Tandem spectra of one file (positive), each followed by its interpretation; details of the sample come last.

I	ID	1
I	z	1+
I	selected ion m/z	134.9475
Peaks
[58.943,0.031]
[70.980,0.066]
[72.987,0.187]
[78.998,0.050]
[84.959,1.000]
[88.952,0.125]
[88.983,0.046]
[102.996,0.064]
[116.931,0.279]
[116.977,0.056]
Likely inorganic or metal-containing ion. Estimated probability 0.80. Elutes at 0.1 min.

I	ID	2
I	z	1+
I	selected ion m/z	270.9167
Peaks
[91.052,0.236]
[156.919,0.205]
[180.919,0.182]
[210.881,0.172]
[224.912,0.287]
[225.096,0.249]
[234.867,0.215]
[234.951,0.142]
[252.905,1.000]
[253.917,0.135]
Likely inorganic or metal-containing ion. This scan alone may not settle the call. Estimated probability 0.73. Elutes at 0.3 min.

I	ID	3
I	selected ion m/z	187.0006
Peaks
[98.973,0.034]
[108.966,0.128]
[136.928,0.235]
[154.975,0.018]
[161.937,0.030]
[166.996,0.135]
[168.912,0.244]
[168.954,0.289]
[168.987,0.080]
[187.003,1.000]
Likely inorganic or metal-containing ion. This scan alone may not settle the call. Estimated probability 0.74. Elutes at 0.4 min.

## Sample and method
Mass spectrometer: 6545 Q-TOF LC/MS
Run type: blank
Dataset: Metadata upload MSV000089900 -GNPS - Untargeted metabolomics of mice BALF (treatment of ARDS with engineered EVs) (POSITIVE mode)
Repository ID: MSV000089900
